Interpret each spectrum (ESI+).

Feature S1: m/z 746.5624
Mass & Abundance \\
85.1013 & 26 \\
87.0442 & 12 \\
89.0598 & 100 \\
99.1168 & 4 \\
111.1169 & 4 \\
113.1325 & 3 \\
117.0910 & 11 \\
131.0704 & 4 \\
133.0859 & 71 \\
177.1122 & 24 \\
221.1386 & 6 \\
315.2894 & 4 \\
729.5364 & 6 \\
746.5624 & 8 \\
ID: [M+NH4]+ of C37H76O13; a weak lead is CCCCCCCCCCCCCOCCOCCOCCOCCOCCOCCOCCOCCOCCOCCOCCOCCO or something close to it. (p = 0.51). Eluted at 325 s.
Ranked candidates for C37H76O13 [M+NH4]+: 0.37 CCCCCCCCCCCCCOCCOCCOCCOCCOCCOCCOCCOCCOCCOCCOCCOCCO | 0.04 CC(C)CCCCCCCCCCOCCOCCOCCOCCOCCOCCOCCOCCOCCOCCOCCOCCO | 0.59 other
Annotated peaks: 746.5624 = C37H80NO13+ (precursor) | 729.5364 = C37H77O13+ (loss of NH3) | 315.2894 = C19H39O3+ | 221.1386 = C10H21O5+ | 177.1122 = C8H17O4+ | 133.0859 = C6H13O3+ | 131.0704 = C6H11O3+ | 117.0910 = C6H13O2+ | 111.1169 = C8H15+ | 89.0598 = C4H9O2+ | 87.0442 = C4H7O2+ | 85.1013 = C6H13+

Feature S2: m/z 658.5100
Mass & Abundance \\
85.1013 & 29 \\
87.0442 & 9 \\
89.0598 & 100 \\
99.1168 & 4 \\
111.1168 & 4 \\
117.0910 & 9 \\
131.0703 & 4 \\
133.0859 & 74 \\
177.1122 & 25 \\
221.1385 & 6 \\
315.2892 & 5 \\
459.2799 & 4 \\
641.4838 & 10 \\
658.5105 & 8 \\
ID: [M+NH4]+ of C33H68O11; a weak lead is C13-Alcohol-10-ethoxylate, CCCCCCCCCCCCCOCCOCCOCCOCCOCCOCCOCCOCCOCCOCCO or something close to it. Class: Organooxygen compounds. (p = 0.52). Eluted at 325 s.
Ranked candidates for C33H68O11 [M+NH4]+: 0.38 C13-Alcohol-10-ethoxylate, CCCCCCCCCCCCCOCCOCCOCCOCCOCCOCCOCCOCCOCCOCCO | 0.04 CC(C)CCCCCCCCCCOCCOCCOCCOCCOCCOCCOCCOCCOCCOCCO | 0.58 other
Annotated peaks: 658.5105 = C33H72NO11+ (precursor) | 641.4838 = C33H69O11+ (loss of NH3) | 459.2799 = C20H43O11+ (loss of C13H29N) | 315.2892 = C19H39O3+ | 221.1385 = C10H21O5+ | 177.1122 = C8H17O4+ | 133.0859 = C6H13O3+ | 117.0910 = C6H13O2+ | 111.1168 = C8H15+ | 89.0598 = C4H9O2+ | 87.0442 = C4H7O2+ | 85.1013 = C6H13+

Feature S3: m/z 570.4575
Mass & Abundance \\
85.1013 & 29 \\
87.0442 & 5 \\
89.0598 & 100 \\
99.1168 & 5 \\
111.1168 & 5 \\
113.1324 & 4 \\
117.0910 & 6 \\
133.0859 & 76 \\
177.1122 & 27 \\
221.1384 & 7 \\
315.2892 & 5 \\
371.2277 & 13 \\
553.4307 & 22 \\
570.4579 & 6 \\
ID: C29H64NO9+; most likely C29H60O9 as [M+NH4]+. No structure assigned. Class: Organooxygen compounds. (p = 0.97). Eluted at 325 s.
Ranked candidates for C29H60O9 [M+NH4]+: 0.24 CCCCCCCCCCCCCOCCOCCOCCOCCOCCOCCOCCOCCO | 0.04 CCCCCCCCCCCCOCCOCCOCCOCCOCCOCCOCCOCCOC | 0.03 CC(C)CCCCCCCCCCOCCOCCOCCOCCOCCOCCOCCOCCO | 0.69 other
Annotated peaks: 570.4579 = C29H64NO9+ (precursor) | 553.4307 = C29H61O9+ (loss of NH3) | 371.2277 = C16H35O9+ (loss of C13H29N) | 221.1384 = C10H21O5+ | 177.1122 = C8H17O4+ | 133.0859 = C6H13O3+ | 117.0910 = C6H13O2+ | 113.1324 = C8H17+ | 111.1168 = C8H15+ | 99.1168 = C7H15+ | 89.0598 = C4H9O2+ | 87.0442 = C4H7O2+ | 85.1013 = C6H13+

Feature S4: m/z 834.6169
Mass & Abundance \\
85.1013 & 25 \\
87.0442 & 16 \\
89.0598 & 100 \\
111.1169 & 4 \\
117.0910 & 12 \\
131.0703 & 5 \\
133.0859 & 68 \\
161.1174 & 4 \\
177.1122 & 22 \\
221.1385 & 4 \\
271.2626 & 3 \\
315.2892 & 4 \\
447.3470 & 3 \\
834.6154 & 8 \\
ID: [M+NH4]+ of C41H84O15; a weak lead is CCCCCCCCCCCCCOCCOCCOCCOCCOCCOCCOCCOCCOCCOCCOCCOCCOCCOCCO or something close to it. Class: Organooxygen compounds. (p = 0.51). Eluted at 326 s.
Ranked candidates for C41H84O15 [M+NH4]+: 0.37 CCCCCCCCCCCCCOCCOCCOCCOCCOCCOCCOCCOCCOCCOCCOCCOCCOCCOCCO | 0.05 CC(C)CCCCCCCCCCOCCOCCOCCOCCOCCOCCOCCOCCOCCOCCOCCOCCOCCOCCO | 0.58 other
Annotated peaks: 834.6154 = C41H88NO15+ (precursor) | 221.1385 = C10H21O5+ | 177.1122 = C8H17O4+ | 133.0859 = C6H13O3+ | 131.0703 = C6H11O3+ | 117.0910 = C6H13O2+ | 89.0598 = C4H9O2+ | 87.0442 = C4H7O2+ | 85.1013 = C6H13+

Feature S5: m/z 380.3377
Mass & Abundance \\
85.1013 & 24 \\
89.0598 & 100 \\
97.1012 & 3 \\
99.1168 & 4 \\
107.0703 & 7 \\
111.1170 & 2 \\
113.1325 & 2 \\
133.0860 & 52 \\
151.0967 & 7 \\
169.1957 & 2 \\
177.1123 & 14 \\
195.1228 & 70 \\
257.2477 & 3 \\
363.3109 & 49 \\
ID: Likely 3,6,9,12-Tetraoxatetracosan-1-ol, CCCCCCCCCCCCOCCOCCOCCOCCO or a close isomer (C20H42O5, [M+NH4]+). Class: Organooxygen compounds. (p = 0.83). Eluted at 327 s.
Ranked candidates for C20H42O5 [M+NH4]+: 0.83 3,6,9,12-Tetraoxatetracosan-1-ol, CCCCCCCCCCCCOCCOCCOCCOCCO | 0.06 2-[2-[2-[2-(3-methylundecoxy)ethoxy]ethoxy]ethoxy]ethanol, CCCCCCCCC(C)CCOCCOCCOCCOCCO | 0.11 other
Annotated peaks: 363.3109 = C20H43O5+ (loss of NH3) | 195.1228 = C8H19O5+ (loss of C12H27N) | 151.0967 = C6H15O4+ | 107.0703 = C4H11O3+ | 85.1013 = C6H13+

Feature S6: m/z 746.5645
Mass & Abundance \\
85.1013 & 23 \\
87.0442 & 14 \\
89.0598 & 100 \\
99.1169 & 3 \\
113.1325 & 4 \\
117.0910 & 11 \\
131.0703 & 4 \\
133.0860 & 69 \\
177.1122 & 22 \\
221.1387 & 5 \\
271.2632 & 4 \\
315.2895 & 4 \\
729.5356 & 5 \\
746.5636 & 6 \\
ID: [M+NH4]+ of C37H76O13; a weak lead is CCCCCCCCCCCCCOCCOCCOCCOCCOCCOCCOCCOCCOCCOCCOCCOCCO or something close to it. (p = 0.51). Eluted at 329 s.
Ranked candidates for C37H76O13 [M+NH4]+: 0.37 CCCCCCCCCCCCCOCCOCCOCCOCCOCCOCCOCCOCCOCCOCCOCCOCCO | 0.04 CC(C)CCCCCCCCCCOCCOCCOCCOCCOCCOCCOCCOCCOCCOCCOCCOCCO | 0.59 other
Annotated peaks: 746.5636 = C37H80NO13+ (precursor) | 729.5356 = C37H77O13+ (loss of NH3) | 315.2895 = C19H39O3+ | 221.1387 = C10H21O5+ | 177.1122 = C8H17O4+ | 133.0860 = C6H13O3+ | 131.0703 = C6H11O3+ | 117.0910 = C6H13O2+ | 89.0598 = C4H9O2+ | 87.0442 = C4H7O2+ | 85.1013 = C6H13+

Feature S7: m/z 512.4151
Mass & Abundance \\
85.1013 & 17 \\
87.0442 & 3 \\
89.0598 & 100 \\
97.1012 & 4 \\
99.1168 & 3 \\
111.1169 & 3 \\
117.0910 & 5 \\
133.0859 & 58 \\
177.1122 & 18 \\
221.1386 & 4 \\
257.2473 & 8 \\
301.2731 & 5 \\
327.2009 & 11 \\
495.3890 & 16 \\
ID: Likely Dodecylheptaglycol, CCCCCCCCCCCCOCCOCCOCCOCCOCCOCCOCCO or a close isomer (C26H54O8, [M+NH4]+). Class: Organooxygen compounds. (p = 0.70). Eluted at 329 s.
Ranked candidates for C26H54O8 [M+NH4]+: 0.70 Dodecylheptaglycol, CCCCCCCCCCCCOCCOCCOCCOCCOCCOCCOCCO | 0.30 other
Annotated peaks: 495.3890 = C26H55O8+ (loss of NH3) | 327.2009 = C14H31O8+ (loss of C12H27N) | 257.2473 = C16H33O2+ | 177.1122 = C8H17O4+ | 133.0859 = C6H13O3+ | 117.0910 = C6H13O2+ | 89.0598 = C4H9O2+ | 85.1013 = C6H13+

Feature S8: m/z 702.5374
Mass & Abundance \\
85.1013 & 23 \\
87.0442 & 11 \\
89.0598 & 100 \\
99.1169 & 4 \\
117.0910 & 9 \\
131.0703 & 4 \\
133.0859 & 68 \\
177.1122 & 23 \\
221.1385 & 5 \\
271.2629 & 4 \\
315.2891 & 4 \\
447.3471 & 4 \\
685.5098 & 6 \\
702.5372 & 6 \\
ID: C35H76NO12+; most likely C35H72O12 as [M+NH4]+. No structure assigned. Class: Organooxygen compounds. (p = 0.80). Eluted at 330 s.
Ranked candidates for C35H72O12 [M+NH4]+: 0.47 CCCCCCCCCCCCCOCCOCCOCCOCCOCCOCCOCCOCCOCCOCCOCCO | 0.04 CC(C)CCCCCCCCCCOCCOCCOCCOCCOCCOCCOCCOCCOCCOCCOCCO | 0.49 other
Annotated peaks: 702.5372 = C35H76NO12+ (precursor) | 685.5098 = C35H73O12+ (loss of NH3) | 271.2629 = C17H35O2+ | 221.1385 = C10H21O5+ | 177.1122 = C8H17O4+ | 133.0859 = C6H13O3+ | 117.0910 = C6H13O2+ | 89.0598 = C4H9O2+ | 87.0442 = C4H7O2+ | 85.1013 = C6H13+

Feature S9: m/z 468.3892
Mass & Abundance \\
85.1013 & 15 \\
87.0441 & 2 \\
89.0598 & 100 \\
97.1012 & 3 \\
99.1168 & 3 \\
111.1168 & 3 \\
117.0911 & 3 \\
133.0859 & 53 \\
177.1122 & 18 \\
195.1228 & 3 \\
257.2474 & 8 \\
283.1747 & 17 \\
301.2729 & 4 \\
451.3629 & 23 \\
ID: C24H54NO7+; most likely C24H50O7 as [M+NH4]+. No structure assigned. Class: Organooxygen compounds. (p = 0.82). Eluted at 330 s.
Ranked candidates for C24H50O7 [M+NH4]+: 0.38 Hexaethylene glycol monododecyl ether, CCCCCCCCCCCCOCCOCCOCCOCCOCCOCCO | 0.05 CCCCCCCCCCC(C)OCCOCCOCCOCCOCCOCCO (in silico) | 0.57 other
Annotated peaks: 451.3629 = C24H51O7+ (loss of NH3) | 283.1747 = C12H27O7+ (loss of C12H27N) | 257.2474 = C16H33O2+ | 85.1013 = C6H13+

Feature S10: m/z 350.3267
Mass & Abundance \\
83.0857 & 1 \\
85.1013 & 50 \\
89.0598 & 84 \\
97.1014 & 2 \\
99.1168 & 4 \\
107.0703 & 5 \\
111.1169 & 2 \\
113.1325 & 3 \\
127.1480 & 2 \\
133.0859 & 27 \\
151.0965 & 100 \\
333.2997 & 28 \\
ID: [M+NH4]+ of C19H40O4; a weak lead is 2-[2-(2-tridecoxyethoxy)ethoxy]ethanol, CCCCCCCCCCCCCOCCOCCOCCO or something close to it. Class: Organooxygen compounds. (p = 0.57). Eluted at 330 s.
Ranked candidates for C19H40O4 [M+NH4]+: 0.57 2-[2-(2-tridecoxyethoxy)ethoxy]ethanol, CCCCCCCCCCCCCOCCOCCOCCO | 0.43 other
Annotated peaks: 333.2997 = C19H41O4+ (loss of NH3) | 151.0965 = C6H15O4+ (loss of C13H29N) | 107.0703 = C4H11O3+ | 99.1168 = C7H15+ | 85.1013 = C6H13+

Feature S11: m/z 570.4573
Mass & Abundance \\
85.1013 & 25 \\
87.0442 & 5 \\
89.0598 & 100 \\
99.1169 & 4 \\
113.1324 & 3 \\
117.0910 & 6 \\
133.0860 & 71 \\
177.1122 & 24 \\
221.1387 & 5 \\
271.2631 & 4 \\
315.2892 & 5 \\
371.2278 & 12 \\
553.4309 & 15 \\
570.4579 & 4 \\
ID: C29H64NO9+; most likely C29H60O9 as [M+NH4]+. No structure assigned. (p = 0.97). Eluted at 330 s.
Ranked candidates for C29H60O9 [M+NH4]+: 0.24 CCCCCCCCCCCCCOCCOCCOCCOCCOCCOCCOCCOCCO | 0.04 CCCCCCCCCCCCOCCOCCOCCOCCOCCOCCOCCOCCOC | 0.03 CC(C)CCCCCCCCCCOCCOCCOCCOCCOCCOCCOCCOCCO | 0.69 other
Annotated peaks: 570.4579 = C29H64NO9+ (precursor) | 553.4309 = C29H61O9+ (loss of NH3) | 371.2278 = C16H35O9+ (loss of C13H29N) | 271.2631 = C17H35O2+ | 221.1387 = C10H21O5+ | 177.1122 = C8H17O4+ | 133.0860 = C6H13O3+ | 117.0910 = C6H13O2+ | 99.1169 = C7H15+ | 89.0598 = C4H9O2+ | 87.0442 = C4H7O2+ | 85.1013 = C6H13+

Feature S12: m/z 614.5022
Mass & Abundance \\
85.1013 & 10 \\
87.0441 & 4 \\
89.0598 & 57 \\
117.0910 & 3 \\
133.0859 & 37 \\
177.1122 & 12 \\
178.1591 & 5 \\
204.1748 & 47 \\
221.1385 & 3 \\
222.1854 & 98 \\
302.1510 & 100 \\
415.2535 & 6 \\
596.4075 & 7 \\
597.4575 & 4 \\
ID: By mass alone: 89.0598 C4H9O2+, 85.1013 C6H13+. Candidate ion formulas, none certain: C35H68NO7+ (93% of fragment height). Eluted at 332 s.

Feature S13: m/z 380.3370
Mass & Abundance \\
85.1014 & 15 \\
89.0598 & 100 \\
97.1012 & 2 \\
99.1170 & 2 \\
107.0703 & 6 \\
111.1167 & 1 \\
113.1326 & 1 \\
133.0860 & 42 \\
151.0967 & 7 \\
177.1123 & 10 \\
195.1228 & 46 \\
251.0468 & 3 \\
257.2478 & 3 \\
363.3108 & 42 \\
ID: Likely 3,6,9,12-Tetraoxatetracosan-1-ol, CCCCCCCCCCCCOCCOCCOCCOCCO or a close isomer (C20H42O5, [M+NH4]+). Class: Organooxygen compounds. (p = 0.83). Eluted at 332 s.
Ranked candidates for C20H42O5 [M+NH4]+: 0.83 3,6,9,12-Tetraoxatetracosan-1-ol, CCCCCCCCCCCCOCCOCCOCCOCCO | 0.06 2-[2-[2-[2-(3-methylundecoxy)ethoxy]ethoxy]ethoxy]ethanol, CCCCCCCCC(C)CCOCCOCCOCCOCCO | 0.11 other
Annotated peaks: 363.3108 = C20H43O5+ (loss of NH3) | 195.1228 = C8H19O5+ (loss of C12H27N) | 151.0967 = C6H15O4+ | 107.0703 = C4H11O3+ | 85.1014 = C6H13+

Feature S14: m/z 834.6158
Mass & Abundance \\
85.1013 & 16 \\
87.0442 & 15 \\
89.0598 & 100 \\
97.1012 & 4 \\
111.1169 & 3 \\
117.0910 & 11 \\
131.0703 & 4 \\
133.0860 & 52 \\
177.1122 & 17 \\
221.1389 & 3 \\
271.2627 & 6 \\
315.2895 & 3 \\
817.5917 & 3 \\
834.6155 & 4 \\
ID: [M+NH4]+ of C41H84O15; a weak lead is CCCCCCCCCCCCCOCCOCCOCCOCCOCCOCCOCCOCCOCCOCCOCCOCCOCCOCCO or something close to it. (p = 0.51). Eluted at 333 s.
Ranked candidates for C41H84O15 [M+NH4]+: 0.37 CCCCCCCCCCCCCOCCOCCOCCOCCOCCOCCOCCOCCOCCOCCOCCOCCOCCOCCO | 0.05 CC(C)CCCCCCCCCCOCCOCCOCCOCCOCCOCCOCCOCCOCCOCCOCCOCCOCCOCCO | 0.58 other
Annotated peaks: 834.6155 = C41H88NO15+ (precursor) | 271.2627 = C17H35O2+ | 177.1122 = C8H17O4+ | 133.0860 = C6H13O3+ | 131.0703 = C6H11O3+ | 117.0910 = C6H13O2+ | 97.1012 = C7H13+ | 89.0598 = C4H9O2+ | 87.0442 = C4H7O2+ | 85.1013 = C6H13+

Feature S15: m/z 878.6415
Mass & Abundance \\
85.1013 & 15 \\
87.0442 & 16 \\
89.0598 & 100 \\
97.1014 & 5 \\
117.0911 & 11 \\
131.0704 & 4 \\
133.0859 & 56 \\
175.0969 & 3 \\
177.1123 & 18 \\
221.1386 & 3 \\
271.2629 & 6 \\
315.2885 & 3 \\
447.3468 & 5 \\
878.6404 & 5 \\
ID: [M+NH4]+ of C43H88O16; a weak lead is CCCCCCCCCCCCCOCCOCCOCCOCCOCCOCCOCCOCCOCCOCCOCCOCCOCCOCCOCCO or something close to it. Class: Organooxygen compounds. (p = 0.52). Eluted at 333 s.
Ranked candidates for C43H88O16 [M+NH4]+: 0.14 CCCCCCCCCCCCCOCCOCCOCCOCCOCCOCCOCCOCCOCCOCCOCCOCCOCCOCCOCCO | 0.86 other
Annotated peaks: 878.6404 = C43H92NO16+ (precursor) | 447.3468 = C28H47O4+ | 271.2629 = C17H35O2+ | 177.1123 = C8H17O4+ | 133.0859 = C6H13O3+ | 131.0704 = C6H11O3+ | 117.0911 = C6H13O2+ | 97.1014 = C7H13+ | 89.0598 = C4H9O2+ | 87.0442 = C4H7O2+ | 85.1013 = C6H13+

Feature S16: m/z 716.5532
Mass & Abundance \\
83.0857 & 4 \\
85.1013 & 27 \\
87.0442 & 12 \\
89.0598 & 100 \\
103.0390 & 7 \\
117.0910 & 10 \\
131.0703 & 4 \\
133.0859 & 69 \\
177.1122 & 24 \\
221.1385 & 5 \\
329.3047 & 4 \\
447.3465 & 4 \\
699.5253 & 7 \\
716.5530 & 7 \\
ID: [M+NH4]+ of C36H74O12; a weak lead is CCCCCCCCCCCCCCOCCOCCOCCOCCOCCOCCOCCOCCOCCOCCOCCO or something close to it. Class: Organooxygen compounds. (p = 0.69). Eluted at 333 s.
Ranked candidates for C36H74O12 [M+NH4]+: 0.69 CCCCCCCCCCCCCCOCCOCCOCCOCCOCCOCCOCCOCCOCCOCCOCCO | 0.31 other
Annotated peaks: 716.5530 = C36H78NO12+ (precursor) | 699.5253 = C36H75O12+ (loss of NH3) | 221.1385 = C10H21O5+ | 177.1122 = C8H17O4+ | 133.0859 = C6H13O3+ | 131.0703 = C6H11O3+ | 117.0910 = C6H13O2+ | 103.0390 = C4H7O3+ | 89.0598 = C4H9O2+ | 87.0442 = C4H7O2+ | 85.1013 = C6H13+

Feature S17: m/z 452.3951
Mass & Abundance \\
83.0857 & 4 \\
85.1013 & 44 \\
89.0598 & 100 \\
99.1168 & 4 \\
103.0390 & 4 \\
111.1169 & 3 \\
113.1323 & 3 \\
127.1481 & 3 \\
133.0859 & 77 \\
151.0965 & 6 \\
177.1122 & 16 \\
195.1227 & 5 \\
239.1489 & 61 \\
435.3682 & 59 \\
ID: Likely CCCCCCCCCCCCCCOCCOCCOCCOCCOCCO or a close isomer (C24H50O6, [M+NH4]+). (p = 0.73). Eluted at 334 s.
Ranked candidates for C24H50O6 [M+NH4]+: 0.73 CCCCCCCCCCCCCCOCCOCCOCCOCCOCCO | 0.27 other
Annotated peaks: 435.3682 = C24H51O6+ (loss of NH3) | 239.1489 = C10H23O6+ | 195.1227 = C8H19O5+ | 151.0965 = C6H15O4+ | 103.0390 = C4H7O3+ | 99.1168 = C7H15+ | 85.1013 = C6H13+ | 83.0857 = C6H11+

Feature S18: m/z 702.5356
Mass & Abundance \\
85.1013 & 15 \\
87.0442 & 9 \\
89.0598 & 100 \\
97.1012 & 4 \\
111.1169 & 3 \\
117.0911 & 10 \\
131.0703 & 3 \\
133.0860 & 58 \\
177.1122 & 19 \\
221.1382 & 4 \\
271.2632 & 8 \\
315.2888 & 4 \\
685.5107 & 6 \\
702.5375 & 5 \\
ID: C35H76NO12+; most likely C35H72O12 as [M+NH4]+. No structure assigned. Class: Organooxygen compounds. (p = 0.80). Eluted at 335 s.
Ranked candidates for C35H72O12 [M+NH4]+: 0.47 CCCCCCCCCCCCCOCCOCCOCCOCCOCCOCCOCCOCCOCCOCCOCCO | 0.04 CC(C)CCCCCCCCCCOCCOCCOCCOCCOCCOCCOCCOCCOCCOCCOCCO | 0.49 other
Annotated peaks: 702.5375 = C35H76NO12+ (precursor) | 685.5107 = C35H73O12+ (loss of NH3) | 315.2888 = C19H39O3+ | 271.2632 = C17H35O2+ | 221.1382 = C10H21O5+ | 177.1122 = C8H17O4+ | 133.0860 = C6H13O3+ | 117.0911 = C6H13O2+ | 89.0598 = C4H9O2+ | 87.0442 = C4H7O2+ | 85.1013 = C6H13+

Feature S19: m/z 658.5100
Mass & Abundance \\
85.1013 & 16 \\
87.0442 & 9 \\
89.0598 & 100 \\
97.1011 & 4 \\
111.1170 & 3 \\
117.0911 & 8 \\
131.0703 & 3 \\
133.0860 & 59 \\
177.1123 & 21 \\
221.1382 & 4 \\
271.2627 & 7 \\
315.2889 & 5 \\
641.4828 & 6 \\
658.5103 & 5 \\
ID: [M+NH4]+ of C33H68O11; a weak lead is C13-Alcohol-10-ethoxylate, CCCCCCCCCCCCCOCCOCCOCCOCCOCCOCCOCCOCCOCCOCCO or something close to it. Class: Organooxygen compounds. (p = 0.52). Eluted at 336 s.
Ranked candidates for C33H68O11 [M+NH4]+: 0.41 C13-Alcohol-10-ethoxylate, CCCCCCCCCCCCCOCCOCCOCCOCCOCCOCCOCCOCCOCCOCCO | 0.05 CC(C)CCCCCCCCCCOCCOCCOCCOCCOCCOCCOCCOCCOCCOCCO | 0.54 other
Annotated peaks: 658.5103 = C33H72NO11+ (precursor) | 641.4828 = C33H69O11+ (loss of NH3) | 315.2889 = C19H39O3+ | 271.2627 = C17H35O2+ | 177.1123 = C8H17O4+ | 133.0860 = C6H13O3+ | 117.0911 = C6H13O2+ | 97.1011 = C7H13+ | 89.0598 = C4H9O2+ | 87.0442 = C4H7O2+ | 85.1013 = C6H13+

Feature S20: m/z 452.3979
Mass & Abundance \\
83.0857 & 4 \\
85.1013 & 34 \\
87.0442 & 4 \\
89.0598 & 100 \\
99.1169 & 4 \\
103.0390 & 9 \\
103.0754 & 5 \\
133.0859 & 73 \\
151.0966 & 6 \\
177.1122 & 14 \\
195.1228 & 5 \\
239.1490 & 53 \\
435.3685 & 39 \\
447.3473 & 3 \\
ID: Likely CCCCCCCCCCCCCCOCCOCCOCCOCCOCCO or a close isomer (C24H50O6, [M+NH4]+). Class: Organooxygen compounds. (p = 0.73). Eluted at 336 s.
Ranked candidates for C24H50O6 [M+NH4]+: 0.73 CCCCCCCCCCCCCCOCCOCCOCCOCCOCCO | 0.27 other
Annotated peaks: 435.3685 = C24H51O6+ (loss of NH3) | 239.1490 = C10H23O6+ | 195.1228 = C8H19O5+ | 151.0966 = C6H15O4+ | 103.0754 = C5H11O2+ | 103.0390 = C4H7O3+ | 85.1013 = C6H13+

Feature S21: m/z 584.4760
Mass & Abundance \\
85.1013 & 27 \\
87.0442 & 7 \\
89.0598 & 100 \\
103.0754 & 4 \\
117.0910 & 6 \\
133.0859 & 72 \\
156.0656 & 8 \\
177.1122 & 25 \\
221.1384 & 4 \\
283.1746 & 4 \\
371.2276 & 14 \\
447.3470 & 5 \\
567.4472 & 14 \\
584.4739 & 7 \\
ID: [M+NH4]+ of C30H62O9; a weak lead is CCCCCCCCCCCCCCOCCOCCOCCOCCOCCOCCOCCOCCO or something close to it. Class: Organooxygen compounds. (p = 0.64). Eluted at 337 s.
Ranked candidates for C30H62O9 [M+NH4]+: 0.64 CCCCCCCCCCCCCCOCCOCCOCCOCCOCCOCCOCCOCCO | 0.36 other
Annotated peaks: 584.4739 = C30H66NO9+ (precursor) | 567.4472 = C30H63O9+ (loss of NH3) | 371.2276 = C16H35O9+ | 283.1746 = C12H27O7+ | 221.1384 = C10H21O5+ | 177.1122 = C8H17O4+ | 156.0656 = C7H10NO3+ | 133.0859 = C6H13O3+ | 117.0910 = C6H13O2+ | 103.0754 = C5H11O2+ | 89.0598 = C4H9O2+ | 87.0442 = C4H7O2+ | 85.1013 = C6H13+

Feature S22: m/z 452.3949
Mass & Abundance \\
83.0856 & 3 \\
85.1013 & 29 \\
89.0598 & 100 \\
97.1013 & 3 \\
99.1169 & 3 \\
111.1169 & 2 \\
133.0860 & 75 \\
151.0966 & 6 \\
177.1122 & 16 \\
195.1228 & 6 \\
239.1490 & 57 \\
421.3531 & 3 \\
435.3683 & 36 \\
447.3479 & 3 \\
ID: Likely CCCCCCCCCCCCCCOCCOCCOCCOCCOCCO or a close isomer (C24H50O6, [M+NH4]+). Class: Organooxygen compounds. (p = 0.73). Eluted at 337 s.
Ranked candidates for C24H50O6 [M+NH4]+: 0.73 CCCCCCCCCCCCCCOCCOCCOCCOCCOCCO | 0.27 other
Annotated peaks: 435.3683 = C24H51O6+ (loss of NH3) | 239.1490 = C10H23O6+ | 195.1228 = C8H19O5+ | 151.0966 = C6H15O4+ | 85.1013 = C6H13+

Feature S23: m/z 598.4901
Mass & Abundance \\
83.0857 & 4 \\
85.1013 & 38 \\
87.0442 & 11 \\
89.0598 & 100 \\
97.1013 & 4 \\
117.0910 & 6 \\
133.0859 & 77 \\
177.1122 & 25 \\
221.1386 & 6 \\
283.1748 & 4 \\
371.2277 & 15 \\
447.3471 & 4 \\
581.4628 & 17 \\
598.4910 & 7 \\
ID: [M+NH4]+ of C31H64O9; a weak lead is CCCCCCCCCCCCCCCOCCOCCOCCOCCOCCOCCOCCOCCO or something close to it. Class: Organooxygen compounds. (p = 0.68). Eluted at 338 s.
Ranked candidates for C31H64O9 [M+NH4]+: 0.68 CCCCCCCCCCCCCCCOCCOCCOCCOCCOCCOCCOCCOCCO | 0.32 other
Annotated peaks: 598.4910 = C31H68NO9+ (precursor) | 581.4628 = C31H65O9+ (loss of NH3) | 371.2277 = C16H35O9+ | 283.1748 = C12H27O7+ | 117.0910 = C6H13O2+ | 97.1013 = C7H13+ | 87.0442 = C4H7O2+ | 85.1013 = C6H13+ | 83.0857 = C6H11+

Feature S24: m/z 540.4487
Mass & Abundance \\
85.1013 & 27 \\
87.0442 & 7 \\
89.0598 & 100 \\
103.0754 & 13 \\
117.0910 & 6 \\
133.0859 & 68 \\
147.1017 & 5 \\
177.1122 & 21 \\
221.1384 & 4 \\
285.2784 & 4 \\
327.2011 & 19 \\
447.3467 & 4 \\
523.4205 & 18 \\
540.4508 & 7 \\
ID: [M+NH4]+ of C28H58O8; a weak lead is CCCCCCCCCCCCCCOCCOCCOCCOCCOCCOCCOCCO or something close to it. Class: Organooxygen compounds. (p = 0.52). Eluted at 339 s.
Ranked candidates for C28H58O8 [M+NH4]+: 0.52 CCCCCCCCCCCCCCOCCOCCOCCOCCOCCOCCOCCO | 0.48 other
Annotated peaks: 540.4508 = C28H62NO8+ (precursor) | 523.4205 = C28H59O8+ (loss of NH3) | 327.2011 = C14H31O8+ | 285.2784 = C18H37O2+ | 147.1017 = C7H15O3+ | 117.0910 = C6H13O2+ | 103.0754 = C5H11O2+ | 87.0442 = C4H7O2+ | 85.1013 = C6H13+

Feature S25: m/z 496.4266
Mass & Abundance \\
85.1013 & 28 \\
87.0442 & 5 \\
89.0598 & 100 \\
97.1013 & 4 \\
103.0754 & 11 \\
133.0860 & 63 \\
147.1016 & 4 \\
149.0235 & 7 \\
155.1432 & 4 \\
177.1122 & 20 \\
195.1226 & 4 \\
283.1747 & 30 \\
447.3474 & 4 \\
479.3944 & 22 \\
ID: By mass alone: 103.0754 C5H11O2+, 89.0598 C4H9O2+, 85.1013 C6H13+. Eluted at 339 s.

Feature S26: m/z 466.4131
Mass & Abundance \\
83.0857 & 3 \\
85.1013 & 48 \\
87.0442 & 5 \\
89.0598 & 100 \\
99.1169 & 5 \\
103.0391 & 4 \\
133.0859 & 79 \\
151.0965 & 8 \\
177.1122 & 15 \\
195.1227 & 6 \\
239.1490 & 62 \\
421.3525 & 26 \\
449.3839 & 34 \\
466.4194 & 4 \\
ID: By mass alone: 89.0598 C4H9O2+, 87.0442 C4H7O2+, 85.1013 C6H13+. Eluted at 339 s.

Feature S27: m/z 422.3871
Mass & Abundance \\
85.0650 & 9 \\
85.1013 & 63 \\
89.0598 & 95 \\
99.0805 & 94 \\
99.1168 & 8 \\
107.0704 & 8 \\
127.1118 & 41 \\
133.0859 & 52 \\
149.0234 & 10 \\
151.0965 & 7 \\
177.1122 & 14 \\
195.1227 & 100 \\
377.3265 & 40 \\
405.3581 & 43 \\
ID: By mass alone: 107.0704 C4H11O3+, 99.1168 C7H15+, 99.0805 C6H11O+, 89.0598 C4H9O2+, 85.1013 C6H13+, 85.0650 C5H9O+. Eluted at 339 s.

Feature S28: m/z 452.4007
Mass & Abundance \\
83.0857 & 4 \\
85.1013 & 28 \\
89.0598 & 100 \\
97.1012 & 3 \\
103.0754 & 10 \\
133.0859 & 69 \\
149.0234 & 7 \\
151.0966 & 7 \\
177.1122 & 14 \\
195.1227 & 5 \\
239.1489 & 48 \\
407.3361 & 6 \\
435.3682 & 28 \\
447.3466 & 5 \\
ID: By mass alone: 103.0754 C5H11O2+, 89.0598 C4H9O2+, 85.1013 C6H13+. Eluted at 340 s.

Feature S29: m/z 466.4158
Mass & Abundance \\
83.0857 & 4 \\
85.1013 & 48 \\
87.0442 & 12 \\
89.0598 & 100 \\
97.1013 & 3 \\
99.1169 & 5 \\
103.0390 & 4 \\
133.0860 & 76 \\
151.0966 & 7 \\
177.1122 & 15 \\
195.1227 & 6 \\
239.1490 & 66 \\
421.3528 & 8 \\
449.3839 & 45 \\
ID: By mass alone: 89.0598 C4H9O2+, 87.0442 C4H7O2+, 85.1013 C6H13+. Eluted at 340 s.

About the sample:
Species: Amycolatopsis
MS platform: Q-Exactive
Preparation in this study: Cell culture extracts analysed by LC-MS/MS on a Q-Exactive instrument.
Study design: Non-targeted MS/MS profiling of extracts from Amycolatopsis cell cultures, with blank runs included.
Method: Q-Exactive LC-MS/MS
Material: cell culture extract
Dataset: Amycolatopsis Extracts
